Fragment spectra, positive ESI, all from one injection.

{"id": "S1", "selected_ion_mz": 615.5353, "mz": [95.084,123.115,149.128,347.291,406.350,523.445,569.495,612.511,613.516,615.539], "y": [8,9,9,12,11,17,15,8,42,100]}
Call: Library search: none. No formula scored well. Mass differences fit C2H6O to 569.495. Retention 838 s.

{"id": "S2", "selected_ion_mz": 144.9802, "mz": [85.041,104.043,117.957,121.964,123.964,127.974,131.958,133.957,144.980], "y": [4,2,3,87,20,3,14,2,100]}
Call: Reads as inorganic or metal-containing ion. Estimated probability 0.80. Retention 812 s.

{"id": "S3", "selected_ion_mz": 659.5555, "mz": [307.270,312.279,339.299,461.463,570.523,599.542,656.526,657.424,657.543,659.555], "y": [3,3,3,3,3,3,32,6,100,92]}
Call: Tentative composition C42H75O5+. A better scan would help confirm this. Retention 807 s.

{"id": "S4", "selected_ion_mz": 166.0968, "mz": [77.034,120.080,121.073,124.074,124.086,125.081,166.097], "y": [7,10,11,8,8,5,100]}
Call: C8H12N3O+; most likely C8H11N3O as [M+H]+. No structure assigned. A better scan would help confirm this. Estimated probability 0.82. Retention 823 s.
Peaks: 121.073 = C7H9N2+ (loss of CH3NO); 124.074 = C7H10NO+ (loss of CH2N2); 124.086 = C6H10N3+ (loss of C2H2O); 166.097 = C8H12N3O+ (precursor)

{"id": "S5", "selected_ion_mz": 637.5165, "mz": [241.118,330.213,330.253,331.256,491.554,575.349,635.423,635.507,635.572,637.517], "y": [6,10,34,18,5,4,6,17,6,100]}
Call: Tentative composition C40H70NaO4+. This ion alone may not settle the call. Estimated probability 0.69. Retention 827 s.
Peaks: 241.118 = C14H18NaO2+; 331.256 = C20H36NaO2+; 637.517 = C40H70NaO4+ (precursor)

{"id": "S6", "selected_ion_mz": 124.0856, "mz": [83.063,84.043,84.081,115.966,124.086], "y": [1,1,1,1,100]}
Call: Tentative composition C6H10N3+. Retention 801 s.

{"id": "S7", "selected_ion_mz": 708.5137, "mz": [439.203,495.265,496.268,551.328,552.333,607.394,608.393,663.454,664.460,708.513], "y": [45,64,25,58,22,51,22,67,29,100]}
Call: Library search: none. Tentative formulas, best first: C37H75NO9P+, score 0.41; C44H70NO6+, score 0.10. Mass differences fit C2H7N to 663.454. Retention 834 s.

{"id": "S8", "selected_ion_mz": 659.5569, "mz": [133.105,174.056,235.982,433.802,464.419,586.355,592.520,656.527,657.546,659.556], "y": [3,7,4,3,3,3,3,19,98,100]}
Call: Reads as inorganic or metal-containing ion. Estimated probability 0.80. Retention 812 s.

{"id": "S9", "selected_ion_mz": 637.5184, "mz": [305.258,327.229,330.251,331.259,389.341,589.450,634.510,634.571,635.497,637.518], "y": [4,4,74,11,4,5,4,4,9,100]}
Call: Tentative composition C40H70NaO4+. This ion alone may not settle the call. Estimated probability 0.61. Retention 826 s.
Peaks: 389.341 = C26H45O2+; 637.518 = C40H70NaO4+ (precursor)

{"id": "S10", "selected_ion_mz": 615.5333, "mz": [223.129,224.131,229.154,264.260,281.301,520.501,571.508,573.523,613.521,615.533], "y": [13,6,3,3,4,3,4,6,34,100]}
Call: Tentative composition C40H71O4+. Retention 802 s.

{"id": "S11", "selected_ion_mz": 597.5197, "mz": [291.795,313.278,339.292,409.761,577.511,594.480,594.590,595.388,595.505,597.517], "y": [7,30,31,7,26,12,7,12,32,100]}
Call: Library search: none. No formula scored well. Mass differences fit HF to 577.511. Retention 804 s.

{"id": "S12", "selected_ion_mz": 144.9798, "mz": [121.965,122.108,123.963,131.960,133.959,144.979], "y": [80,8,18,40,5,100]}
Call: Tentative composition C2H7ClO3P+. A better scan would help confirm this. Some main peaks are unassigned, so the spectrum may be mixed. Retention 809 s.

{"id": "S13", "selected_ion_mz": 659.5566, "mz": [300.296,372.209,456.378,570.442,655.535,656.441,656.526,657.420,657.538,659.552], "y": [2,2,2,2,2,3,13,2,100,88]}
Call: Tentative composition C42H75O5+. A better scan would help confirm this. Retention 809 s.

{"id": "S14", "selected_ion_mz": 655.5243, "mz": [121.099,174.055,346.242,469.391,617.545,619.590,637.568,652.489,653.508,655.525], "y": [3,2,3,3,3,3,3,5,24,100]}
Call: Tentative composition C37H71N2O7+. A better scan would help confirm this. Retention 804 s.

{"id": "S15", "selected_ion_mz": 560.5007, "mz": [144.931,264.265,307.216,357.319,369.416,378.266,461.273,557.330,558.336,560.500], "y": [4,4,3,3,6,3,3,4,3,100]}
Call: Tentative composition C36H66NO3+. A better scan would help confirm this. Retention 830 s.

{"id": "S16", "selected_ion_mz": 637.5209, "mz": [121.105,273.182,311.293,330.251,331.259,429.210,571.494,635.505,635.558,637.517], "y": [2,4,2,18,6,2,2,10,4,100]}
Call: Tentative composition C40H70NaO4+. This ion alone may not settle the call. Estimated probability 0.63. Retention 821 s.
Peaks: 311.293 = C20H39O2+; 637.517 = C40H70NaO4+ (precursor)

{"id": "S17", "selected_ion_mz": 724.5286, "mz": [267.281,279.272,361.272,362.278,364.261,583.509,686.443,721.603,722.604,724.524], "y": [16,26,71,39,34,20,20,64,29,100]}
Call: A weak lead: PE O-36:5, C41H74NO7P, [M+H]+. Retention 829 s.

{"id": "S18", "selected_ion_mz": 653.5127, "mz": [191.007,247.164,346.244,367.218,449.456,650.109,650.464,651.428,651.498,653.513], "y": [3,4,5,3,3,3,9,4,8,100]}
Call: Tentative composition C40H70NaO5+. This ion alone may not settle the call. Retention 832 s.

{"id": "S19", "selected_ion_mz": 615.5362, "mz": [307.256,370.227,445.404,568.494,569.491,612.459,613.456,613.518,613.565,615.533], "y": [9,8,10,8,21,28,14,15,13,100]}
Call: Tentative composition C40H71O4+. A better scan would help confirm this. Retention 824 s.

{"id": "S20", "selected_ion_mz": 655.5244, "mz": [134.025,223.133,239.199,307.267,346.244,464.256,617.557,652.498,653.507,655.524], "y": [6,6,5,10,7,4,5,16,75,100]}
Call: Tentative composition C37H71N2O7+. A better scan would help confirm this. Retention 806 s.

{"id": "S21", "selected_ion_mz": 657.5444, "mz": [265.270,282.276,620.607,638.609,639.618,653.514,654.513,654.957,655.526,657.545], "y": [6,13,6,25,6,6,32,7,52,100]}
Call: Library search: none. No formula scored well. Retention 822 s.

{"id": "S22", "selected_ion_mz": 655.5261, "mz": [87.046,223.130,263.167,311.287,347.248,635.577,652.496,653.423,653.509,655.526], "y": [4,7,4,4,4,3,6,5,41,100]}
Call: Tentative composition C37H71N2O7+. A better scan would help confirm this. Retention 802 s.

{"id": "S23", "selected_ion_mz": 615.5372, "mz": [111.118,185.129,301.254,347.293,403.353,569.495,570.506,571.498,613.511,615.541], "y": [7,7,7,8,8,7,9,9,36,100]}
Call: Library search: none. No formula scored well. Mass differences fit C2H6O to 569.495. Retention 841 s.

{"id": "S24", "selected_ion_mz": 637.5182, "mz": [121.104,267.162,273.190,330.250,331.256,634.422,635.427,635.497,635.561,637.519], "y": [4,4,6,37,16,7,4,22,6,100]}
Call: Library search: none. No formula scored well. Retention 829 s.

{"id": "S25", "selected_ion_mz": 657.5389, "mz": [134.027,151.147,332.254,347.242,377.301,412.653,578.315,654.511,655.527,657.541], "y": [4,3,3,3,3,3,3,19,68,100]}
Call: Tentative composition C40H74NaO5+. A better scan would help confirm this. Retention 808 s.

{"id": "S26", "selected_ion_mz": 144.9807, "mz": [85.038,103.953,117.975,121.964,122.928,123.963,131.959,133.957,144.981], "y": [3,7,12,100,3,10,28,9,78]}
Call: Reads as inorganic or metal-containing ion. Estimated probability 0.80. Retention 846 s.

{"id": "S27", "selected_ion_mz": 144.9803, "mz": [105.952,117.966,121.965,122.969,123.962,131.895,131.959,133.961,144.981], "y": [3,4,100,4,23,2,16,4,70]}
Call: Reads as inorganic or metal-containing ion. Estimated probability 0.80. Retention 810 s.

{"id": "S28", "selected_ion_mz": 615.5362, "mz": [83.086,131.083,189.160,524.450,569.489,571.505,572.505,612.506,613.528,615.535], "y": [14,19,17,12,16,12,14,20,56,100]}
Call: Tentative composition C40H71O4+. A better scan would help confirm this. Retention 839 s.

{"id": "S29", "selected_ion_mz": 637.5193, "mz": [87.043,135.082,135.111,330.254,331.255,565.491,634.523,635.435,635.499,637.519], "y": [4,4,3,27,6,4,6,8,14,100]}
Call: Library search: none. No formula scored well. Low-mass fragments fit 87.043 C4H7O2+. Retention 836 s.

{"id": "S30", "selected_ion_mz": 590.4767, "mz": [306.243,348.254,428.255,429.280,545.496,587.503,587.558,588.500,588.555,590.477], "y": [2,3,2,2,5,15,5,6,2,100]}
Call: Tentative composition C36H64NO5+. A better scan would help confirm this. Retention 822 s.

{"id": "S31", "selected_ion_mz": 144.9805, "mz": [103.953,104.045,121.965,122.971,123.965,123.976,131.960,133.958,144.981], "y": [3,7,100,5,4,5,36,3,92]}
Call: Reads as inorganic or metal-containing ion. Estimated probability 0.80. Retention 844 s.

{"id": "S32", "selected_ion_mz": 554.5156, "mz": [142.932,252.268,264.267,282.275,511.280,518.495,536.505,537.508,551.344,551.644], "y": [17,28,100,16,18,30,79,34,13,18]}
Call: C34H68NO4+; most likely C34H67NO4 as [M+H]+. No structure assigned. Retention 801 s.

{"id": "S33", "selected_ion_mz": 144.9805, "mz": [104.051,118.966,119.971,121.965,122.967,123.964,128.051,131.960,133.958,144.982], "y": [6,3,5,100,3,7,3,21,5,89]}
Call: Reads as inorganic or metal-containing ion. Estimated probability 0.80. Retention 843 s.

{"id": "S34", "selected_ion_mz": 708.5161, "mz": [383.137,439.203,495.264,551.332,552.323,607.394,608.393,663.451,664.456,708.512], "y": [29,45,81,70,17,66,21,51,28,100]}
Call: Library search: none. Tentative formulas, best first: C37H75NO9P+, score 0.30. Mass differences fit C2H7N to 663.451. Retention 832 s.

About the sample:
Organism or sample type: Mus musculus
Mass spectrometer: maXis
Preparation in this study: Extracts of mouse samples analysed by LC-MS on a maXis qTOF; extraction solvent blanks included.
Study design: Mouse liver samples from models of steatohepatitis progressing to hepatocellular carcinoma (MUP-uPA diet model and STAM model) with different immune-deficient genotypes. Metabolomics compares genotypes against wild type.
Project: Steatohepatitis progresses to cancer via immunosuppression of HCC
Keywords: HCC, NAFLD, NASH
Accession: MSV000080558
